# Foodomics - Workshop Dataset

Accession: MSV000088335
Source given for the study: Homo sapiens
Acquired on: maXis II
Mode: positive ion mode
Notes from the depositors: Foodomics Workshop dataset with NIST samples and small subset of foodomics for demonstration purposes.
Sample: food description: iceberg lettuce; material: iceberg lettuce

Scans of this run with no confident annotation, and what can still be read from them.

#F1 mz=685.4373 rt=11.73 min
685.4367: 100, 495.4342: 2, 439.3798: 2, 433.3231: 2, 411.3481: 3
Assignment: Tentative composition C42H63NaO4P+. This ion alone may not settle the call.

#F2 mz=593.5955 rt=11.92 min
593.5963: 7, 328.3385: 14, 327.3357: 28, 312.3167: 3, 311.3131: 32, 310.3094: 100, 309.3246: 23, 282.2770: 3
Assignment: [M+H]+ of C38H76N2O2; a weak lead is CCCCCCCCCCCCCCCCCC(=O)NCCNC(=O)CCCCCCCCCCCCCCCCC or something close to it. (p = 0.54).
Peak assignments: 309.3246 = C20H41N2+ | 310.3094 = C20H40NO+ | 327.3357 = C20H43N2O+ | 593.5963 = C38H77N2O2+ (precursor)
Ranked candidates for C38H76N2O2 [M+H]+: CCCCCCCCCCCCCCCCCC(=O)NCCNC(=O)CCCCCCCCCCCCCCCCC (0.54) | none of these (0.46)

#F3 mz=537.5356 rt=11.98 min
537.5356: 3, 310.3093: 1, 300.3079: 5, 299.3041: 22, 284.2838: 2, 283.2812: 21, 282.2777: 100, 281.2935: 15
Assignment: [M+H]+ of C34H68N2O2; a weak lead is N-[2-(hexadecanoylamino)ethyl]hexadecanamide, CCCCCCCCCCCCCCCC(=O)NCCNC(=O)CCCCCCCCCCCCCCC or something close to it. Likely class: Fatty Acyls. (p = 0.68).
Peak assignments: 281.2935 = C18H37N2+ | 282.2777 = C18H36NO+ | 299.3041 = C18H39N2O+ | 537.5356 = C34H69N2O2+ (precursor)
Ranked candidates for C34H68N2O2 [M+H]+: N-[2-(hexadecanoylamino)ethyl]hexadecanamide, CCCCCCCCCCCCCCCC(=O)NCCNC(=O)CCCCCCCCCCCCCCC (0.68) | none of these (0.32)

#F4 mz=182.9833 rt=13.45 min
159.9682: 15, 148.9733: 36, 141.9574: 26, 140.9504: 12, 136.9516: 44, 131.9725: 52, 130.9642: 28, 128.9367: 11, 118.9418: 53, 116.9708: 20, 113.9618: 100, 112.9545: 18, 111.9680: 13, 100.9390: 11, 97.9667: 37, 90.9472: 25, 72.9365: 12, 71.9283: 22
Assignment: Reads as inorganic or metal-containing ion. (p = 0.80)
